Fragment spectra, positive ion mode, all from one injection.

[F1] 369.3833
121.0647:4 324.3256:100[C21H42NO+ (loss of C2H7N)] 325.3287:21 326.3326:4 369.3827:22[C23H49N2O+ (precursor)]
Interpretation: Likely Stearamidopropyl dimethylamine, CCCCCCCCCCCCCCCCCC(=O)NCCCN(C)C or a close isomer (C23H48N2O, [M+H]+). Class: Fatty Acyls. Estimated probability 0.80. RT 8.6 min.
Ranked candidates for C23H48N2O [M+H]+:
- Stearamidopropyl dimethylamine, CCCCCCCCCCCCCCCCCC(=O)NCCCN(C)C 0.80
- not listed 0.20

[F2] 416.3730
165.0898:2 283.2634:100[C18H35O2+] 284.2662:21 293.1346:3 297.2784:7[C19H37O2+] 377.1657:3 416.3716:7[C24H50NO4+ (precursor)]
Interpretation: Ion formula probably C24H50NO4+. Estimated probability 0.71. RT 8.6 min.

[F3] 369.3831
121.0635:3 324.3262:100[C21H42NO+ (loss of C2H7N)] 325.3294:23 326.3314:4 369.3835:14[C23H49N2O+ (precursor)]
Interpretation: Likely Stearamidopropyl dimethylamine, CCCCCCCCCCCCCCCCCC(=O)NCCCN(C)C or a close isomer (C23H48N2O, [M+H]+). Class: Fatty Acyls. Estimated probability 0.80. RT 8.7 min.
Ranked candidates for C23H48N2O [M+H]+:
- Stearamidopropyl dimethylamine, CCCCCCCCCCCCCCCCCC(=O)NCCCN(C)C 0.80
- not listed 0.20

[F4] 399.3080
311.2934:19[C20H39O2+ (loss of CH5NaO3)] 312.2967:5 399.3068:100[C21H44NaO5+ (precursor)]
Interpretation: [M+Na]+ of C21H44O5; a weak lead is 2-[2-[2-(2-tridecan-7-yloxyethoxy)ethoxy]ethoxy]ethanol, CCCCCCC(CCCCCC)OCCOCCOCCOCCO or something close to it. Class: Organooxygen compounds. This ion alone may not settle the call. Estimated probability 0.52. RT 9.3 min.

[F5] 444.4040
311.2940:100[C20H39O2+] 312.2973:33 313.2986:3 325.3102:4 444.4020:14[C26H54NO4+ (precursor)]
Interpretation: Ion formula probably C26H54NO4+. Estimated probability 0.68. RT 9.4 min.
Ranked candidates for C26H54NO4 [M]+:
- CCCCCCCCCCCCCCCCCC(=O)OCC[N+](C)(C)CCOCCO (in silico) 0.11
- not listed 0.89

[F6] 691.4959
133.0841:16[C6H13O3+] 144.0781:10 166.0877:9 298.1667:5 691.4940:100[C35H72NaO11+ (precursor)]
Interpretation: C35H72NaO11+; most likely C35H72O11 as [M+Na]+. No structure assigned. This ion alone may not settle the call. Estimated probability 0.77. RT 10.0 min.

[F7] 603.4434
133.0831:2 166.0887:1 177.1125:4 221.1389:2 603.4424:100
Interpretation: C31H64NaO9+; most likely C31H64O9 as [M+Na]+. No structure assigned. This scan alone may not settle the call. Estimated probability 0.77. RT 10.0 min.
Ranked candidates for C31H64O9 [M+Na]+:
- CCCCCCCCCCCCCOCCOCCOCCOCCOCCOCCOCCOCCOCC 0.12
- CCCCCCCCCCCCCCCOCCOCCOCCOCCOCCOCCOCCOCCO 0.04
- CCCCCCCCCCCCOCC(C)OCC(C)OCC(C)OCCOCCOCCOCCOCCO 0.03
- not listed 0.81

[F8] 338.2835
134.0961:25[C9H12N+] 135.0997:6 256.2642:5 266.1928:3[C19H24N+ (loss of C5H12)] 267.1973:5 338.2841:100[C24H36N+ (precursor)]
Interpretation: Likely CC(C)(C)CC(C)(C)c1ccc(Nc2ccc(C(C)(C)C)cc2)cc1 (C24H35N, [M+H]+). Class: Benzene and substituted derivatives. Estimated probability 0.74. RT 11.0 min.
Ranked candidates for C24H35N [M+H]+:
- CC(C)(C)CC(C)(C)c1ccc(Nc2ccc(C(C)(C)C)cc2)cc1 0.74
- not listed 0.26

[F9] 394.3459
134.0969:7[C9H12N+] 135.0990:4 190.1578:10[C13H20N+] 191.1606:2 266.1934:3 306.2196:2 322.2528:16[C23H32N+ (loss of C5H12)] 323.2552:4 394.3464:100[C28H44N+ (precursor)]
Interpretation: [M+H]+ of C28H43N; best candidate, uncertain: DODPA, CC(C)(C)CC(C)(C)c1ccc(Nc2ccc(C(C)(C)CC(C)(C)C)cc2)cc1. Class: Benzene and substituted derivatives. Estimated probability 0.56. RT 12.0 min.
Ranked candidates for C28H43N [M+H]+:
- DODPA, CC(C)(C)CC(C)(C)c1ccc(Nc2ccc(C(C)(C)CC(C)(C)C)cc2)cc1 0.56
- 3,5-ditert-butyl-N-(3,5-ditert-butylphenyl)aniline, CC(C)(C)c1cc(Nc2cc(C(C)(C)C)cc(C(C)(C)C)c2)cc(C(C)(C)C)c1 0.06
- CCCC(C)C(C)(C)c1ccc(Nc2ccc(C(C)(C)C(C)CCC)cc2)cc1 0.04
- not listed 0.34

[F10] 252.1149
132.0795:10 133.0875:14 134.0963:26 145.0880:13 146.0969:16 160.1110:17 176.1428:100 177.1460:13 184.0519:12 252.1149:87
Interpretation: Precursor loses C5H8 to 184.0519. Ranked ion formulas (unconfirmed): C14H19ClNO+, score 0.40. RT 14.2 min.

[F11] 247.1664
107.0605:11[C6H7N2+] 124.0873:100[C6H10N3+] 125.0896:6 148.0869:35[C8H10N3+ (loss of C4H9N3)] 149.0888:2 165.1139:14[C8H13N4+ (loss of C4H6N2)] 189.1152:5[C10H13N4+ (loss of C2H6N2)]
Interpretation: Ion formula probably C12H19N6+. Estimated probability 0.74. RT 14.2 min.

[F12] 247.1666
107.0599:11[C6H7N2+] 124.0873:100[C6H10N3+] 125.0889:6 148.0865:35[C8H10N3+ (loss of C4H9N3)] 149.0876:5 165.1137:17[C8H13N4+ (loss of C4H6N2)] 166.1164:3 189.1124:4[C10H13N4+ (loss of C2H6N2)]
Interpretation: Ion formula probably C12H19N6+. Estimated probability 0.74. RT 14.3 min.

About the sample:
Organism listed for the study: Homo sapiens
Mass spectrometer: maXis
Sample: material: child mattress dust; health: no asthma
Title: Mattress Dust
Accession: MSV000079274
